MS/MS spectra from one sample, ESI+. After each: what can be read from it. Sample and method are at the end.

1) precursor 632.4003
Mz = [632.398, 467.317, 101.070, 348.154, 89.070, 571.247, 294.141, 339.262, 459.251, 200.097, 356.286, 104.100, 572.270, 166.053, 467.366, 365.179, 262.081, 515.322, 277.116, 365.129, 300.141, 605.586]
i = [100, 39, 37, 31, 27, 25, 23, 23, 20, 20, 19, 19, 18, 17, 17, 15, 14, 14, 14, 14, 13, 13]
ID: Fragments with one fitting formula: 101.070 C4H9N2O+. No confident formula. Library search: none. Observed at 4.3 min.

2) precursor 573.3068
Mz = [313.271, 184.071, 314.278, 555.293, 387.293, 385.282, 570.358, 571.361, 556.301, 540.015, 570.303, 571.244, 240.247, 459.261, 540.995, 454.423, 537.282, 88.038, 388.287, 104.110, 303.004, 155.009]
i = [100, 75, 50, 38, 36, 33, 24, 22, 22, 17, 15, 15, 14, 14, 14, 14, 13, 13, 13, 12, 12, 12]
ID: Ranked ion formulas (unconfirmed): C33H41N4O5+ (63% of fragment height). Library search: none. Observed at 4.4 min.

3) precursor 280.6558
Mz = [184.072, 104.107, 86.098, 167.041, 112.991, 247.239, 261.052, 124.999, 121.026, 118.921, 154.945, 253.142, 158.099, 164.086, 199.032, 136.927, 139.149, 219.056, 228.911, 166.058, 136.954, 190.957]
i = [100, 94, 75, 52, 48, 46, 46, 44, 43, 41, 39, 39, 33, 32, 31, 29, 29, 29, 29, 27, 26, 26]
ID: No confident formula. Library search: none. Observed at 4.6 min.

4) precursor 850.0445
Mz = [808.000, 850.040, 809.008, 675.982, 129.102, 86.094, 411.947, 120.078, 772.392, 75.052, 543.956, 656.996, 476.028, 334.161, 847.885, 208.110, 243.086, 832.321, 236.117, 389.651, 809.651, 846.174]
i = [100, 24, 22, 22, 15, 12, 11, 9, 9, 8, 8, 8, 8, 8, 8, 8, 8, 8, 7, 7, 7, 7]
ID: Fragments with one fitting formula: 129.102 C6H13N2O+. No confident formula. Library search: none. Observed at 4.7 min.

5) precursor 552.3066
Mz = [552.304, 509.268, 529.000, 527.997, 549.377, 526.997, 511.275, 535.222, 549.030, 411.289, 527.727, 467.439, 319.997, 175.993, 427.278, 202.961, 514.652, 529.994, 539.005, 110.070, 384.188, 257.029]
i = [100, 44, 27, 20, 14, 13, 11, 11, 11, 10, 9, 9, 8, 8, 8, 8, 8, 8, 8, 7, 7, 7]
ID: Ion formula C27H48NNaO7P+; adduct and structure open. Another ion of the same compound would help confirm this. Observed at 4.7 min.

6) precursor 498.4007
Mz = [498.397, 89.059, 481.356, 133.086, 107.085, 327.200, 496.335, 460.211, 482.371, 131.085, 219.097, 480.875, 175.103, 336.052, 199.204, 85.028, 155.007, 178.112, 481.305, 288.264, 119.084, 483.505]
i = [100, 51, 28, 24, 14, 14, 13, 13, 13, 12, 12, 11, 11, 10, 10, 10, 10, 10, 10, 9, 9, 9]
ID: Fragments with one fitting formula: 133.086 C6H13O3+, 131.085 C10H11+, 107.085 C8H11+, 85.028 C4H5O2+. Possible markers: 133.086 (polyethylene glycol unit). No confident formula. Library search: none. Observed at 5.1 min.

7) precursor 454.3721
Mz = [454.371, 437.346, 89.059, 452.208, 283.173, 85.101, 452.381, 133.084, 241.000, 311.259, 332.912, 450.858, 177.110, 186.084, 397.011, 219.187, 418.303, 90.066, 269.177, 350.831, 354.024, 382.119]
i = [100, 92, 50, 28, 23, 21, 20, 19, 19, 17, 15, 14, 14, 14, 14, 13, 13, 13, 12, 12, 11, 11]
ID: Mass differences fit NH3 to 437.346. Fragments with one fitting formula: 89.059 C4H9O2+, 85.101 C6H13+. Possible markers: 89.059 (polyethylene glycol unit). No confident formula. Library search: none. Observed at 5.1 min.

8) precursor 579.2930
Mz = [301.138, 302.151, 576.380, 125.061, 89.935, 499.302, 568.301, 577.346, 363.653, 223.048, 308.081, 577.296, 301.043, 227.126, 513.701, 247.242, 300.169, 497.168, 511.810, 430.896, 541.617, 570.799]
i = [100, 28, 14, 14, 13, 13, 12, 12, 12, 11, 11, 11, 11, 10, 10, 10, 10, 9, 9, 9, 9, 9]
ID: Best ion formula, uncertain: C32H44NaO8+. Some main peaks are unassigned, so the spectrum may be mixed. Observed at 5.1 min.

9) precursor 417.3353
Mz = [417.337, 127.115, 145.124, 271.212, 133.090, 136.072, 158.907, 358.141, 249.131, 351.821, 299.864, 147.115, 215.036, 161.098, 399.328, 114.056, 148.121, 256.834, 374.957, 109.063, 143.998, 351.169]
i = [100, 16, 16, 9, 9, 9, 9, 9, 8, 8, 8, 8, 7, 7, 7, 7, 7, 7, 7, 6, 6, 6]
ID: Best ion formula, uncertain: C27H45O3+. Observed at 5.5 min.

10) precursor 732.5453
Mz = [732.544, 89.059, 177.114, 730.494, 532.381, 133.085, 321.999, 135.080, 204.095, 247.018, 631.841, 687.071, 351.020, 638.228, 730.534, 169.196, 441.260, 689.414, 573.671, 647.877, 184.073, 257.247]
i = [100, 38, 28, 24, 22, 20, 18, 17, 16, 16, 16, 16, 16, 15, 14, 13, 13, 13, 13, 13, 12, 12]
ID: Fragments with one fitting formula: 89.059 C4H9O2+. Possible markers: 89.059 (polyethylene glycol unit). No confident formula. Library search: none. Observed at 5.6 min.

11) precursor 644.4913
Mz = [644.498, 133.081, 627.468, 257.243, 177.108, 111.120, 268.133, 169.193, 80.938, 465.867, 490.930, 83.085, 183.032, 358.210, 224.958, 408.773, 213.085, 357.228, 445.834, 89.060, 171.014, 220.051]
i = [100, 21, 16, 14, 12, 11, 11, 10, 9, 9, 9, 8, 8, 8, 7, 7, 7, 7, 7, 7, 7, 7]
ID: Fragments with one fitting formula: 89.060 C4H9O2+, 83.085 C6H11+. Possible markers: 89.060 (polyethylene glycol unit). No confident formula. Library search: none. Observed at 5.6 min.

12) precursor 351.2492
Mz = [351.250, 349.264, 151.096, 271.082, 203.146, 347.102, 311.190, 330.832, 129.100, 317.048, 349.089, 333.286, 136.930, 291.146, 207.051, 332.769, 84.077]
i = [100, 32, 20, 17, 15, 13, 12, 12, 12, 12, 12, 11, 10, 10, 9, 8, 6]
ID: Best ion formula, uncertain: C19H36NaO4+. Another ion of the same compound would help confirm this. Observed at 6.0 min.

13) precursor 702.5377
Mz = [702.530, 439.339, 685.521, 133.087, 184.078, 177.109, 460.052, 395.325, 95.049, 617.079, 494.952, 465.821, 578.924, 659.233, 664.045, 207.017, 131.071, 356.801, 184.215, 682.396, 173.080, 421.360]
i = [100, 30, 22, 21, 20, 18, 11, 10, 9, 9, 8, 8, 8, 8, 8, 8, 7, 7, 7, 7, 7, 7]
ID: Fragments with one fitting formula: 95.049 C6H7O+. No confident formula. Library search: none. Observed at 6.2 min.

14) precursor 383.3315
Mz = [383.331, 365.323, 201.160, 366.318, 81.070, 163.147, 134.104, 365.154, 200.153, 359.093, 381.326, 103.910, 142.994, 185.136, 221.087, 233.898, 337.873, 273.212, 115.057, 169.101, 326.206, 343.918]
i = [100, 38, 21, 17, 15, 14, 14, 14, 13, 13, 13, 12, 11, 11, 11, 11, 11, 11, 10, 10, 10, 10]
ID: Fragments with one fitting formula: 169.101 C13H13+, 163.147 C12H19+, 81.070 C6H9+. No confident formula. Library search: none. Observed at 6.3 min.

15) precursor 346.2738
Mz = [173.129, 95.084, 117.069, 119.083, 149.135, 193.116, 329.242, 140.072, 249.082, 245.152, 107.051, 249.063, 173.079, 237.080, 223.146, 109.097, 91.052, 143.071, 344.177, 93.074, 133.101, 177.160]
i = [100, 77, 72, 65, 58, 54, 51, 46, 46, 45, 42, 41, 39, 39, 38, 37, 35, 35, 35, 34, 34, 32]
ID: Best ion formula, uncertain: C22H36NO2+. Some main peaks are unassigned, so the spectrum may be mixed. Observed at 6.9 min.

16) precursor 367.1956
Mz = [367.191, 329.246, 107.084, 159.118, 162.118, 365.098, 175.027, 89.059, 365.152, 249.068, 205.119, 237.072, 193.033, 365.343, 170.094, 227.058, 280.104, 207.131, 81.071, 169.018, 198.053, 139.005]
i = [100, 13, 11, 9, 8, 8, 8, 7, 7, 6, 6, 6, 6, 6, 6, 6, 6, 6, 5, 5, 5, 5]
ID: No confident formula. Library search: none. Observed at 6.9 min.

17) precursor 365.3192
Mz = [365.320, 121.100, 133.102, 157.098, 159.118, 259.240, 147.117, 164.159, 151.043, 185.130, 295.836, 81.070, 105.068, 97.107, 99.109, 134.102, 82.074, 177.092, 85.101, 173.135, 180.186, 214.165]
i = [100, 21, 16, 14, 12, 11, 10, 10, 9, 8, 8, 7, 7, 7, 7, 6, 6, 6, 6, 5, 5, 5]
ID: Best ion formula, uncertain: C27H41+. This spectrum alone may not be enough to confirm it. Observed at 7.3 min.

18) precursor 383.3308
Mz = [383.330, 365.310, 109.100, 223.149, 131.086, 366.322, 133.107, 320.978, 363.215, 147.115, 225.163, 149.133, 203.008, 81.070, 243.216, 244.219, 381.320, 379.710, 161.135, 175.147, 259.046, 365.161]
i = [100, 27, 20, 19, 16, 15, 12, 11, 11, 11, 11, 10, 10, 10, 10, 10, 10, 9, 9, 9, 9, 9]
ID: Best ion formula, uncertain: C27H43O+. Observed at 7.5 min.

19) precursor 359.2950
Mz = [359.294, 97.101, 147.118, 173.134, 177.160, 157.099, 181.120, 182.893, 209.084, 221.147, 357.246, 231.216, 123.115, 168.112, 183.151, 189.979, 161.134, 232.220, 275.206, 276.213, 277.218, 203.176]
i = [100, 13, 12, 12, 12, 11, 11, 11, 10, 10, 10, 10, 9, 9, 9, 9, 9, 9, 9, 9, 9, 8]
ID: Best ion formula, uncertain: C24H39O2+. This scan alone may not settle the call. Observed at 8.5 min.

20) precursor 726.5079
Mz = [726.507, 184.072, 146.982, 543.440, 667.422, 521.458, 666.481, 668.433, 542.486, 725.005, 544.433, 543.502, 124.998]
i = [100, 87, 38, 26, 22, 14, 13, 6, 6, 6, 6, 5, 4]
ion = ["C40H73NO8P+ (precursor)", "C9H12O4+•", "", "C35H59O4+ loss of C5H14NO4P", "", "", "C38H69NO6P+ loss of C2H4O2", "", "", "", "C34H58NO4+ loss of C6H15O4P", "", ""]
ID: Tentatively the lipid PC 32:4 (C40H72NO8P, [M+H]+). This scan alone may not settle the call. Observed at 10.4 min.

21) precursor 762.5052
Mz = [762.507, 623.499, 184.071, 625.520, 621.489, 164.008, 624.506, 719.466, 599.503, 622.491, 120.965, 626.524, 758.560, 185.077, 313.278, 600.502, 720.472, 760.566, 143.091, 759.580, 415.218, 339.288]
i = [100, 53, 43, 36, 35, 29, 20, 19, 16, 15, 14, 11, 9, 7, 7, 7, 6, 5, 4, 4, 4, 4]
ion = ["C41H74NNaO8P+ (precursor)", "", "", "", "C37H68NO4P+•", "C2H8NNaO4P+", "", "", "C39H67O4+ loss of C2H7NNaO4P", "", "", "", "", "", "", "", "", "", "", "", "", "C21H39O3+"]
ID: Best ion formula, uncertain: C41H74NNaO8P+. Likely class: Glycerophospholipids. Another ion of the same compound would help confirm this. Observed at 11.3 min.

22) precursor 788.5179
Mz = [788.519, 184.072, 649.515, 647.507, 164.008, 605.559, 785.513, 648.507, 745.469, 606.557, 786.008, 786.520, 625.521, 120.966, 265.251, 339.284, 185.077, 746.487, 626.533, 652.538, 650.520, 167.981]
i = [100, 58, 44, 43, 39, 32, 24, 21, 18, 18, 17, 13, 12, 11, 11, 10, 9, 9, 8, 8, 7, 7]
ion = ["C43H76NNaO8P+ (precursor)", "", "", "", "C2H8NNaO4P+", "C41H74NaO+ loss of C2H2NO7P", "", "", "", "", "", "", "", "", "C16H34NaO+", "C19H40NaO3+", "", "C41H72NaO8P+•", "", "", "", "C4H4NNaO3P+"]
ID: Best ion formula, uncertain: C43H76NNaO8P+. Likely class: Glycerophospholipids. Observed at 11.4 min.

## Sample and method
Species: Mus musculus
MS platform: maXis
Sample: health: autism spectrum disorder model
Study: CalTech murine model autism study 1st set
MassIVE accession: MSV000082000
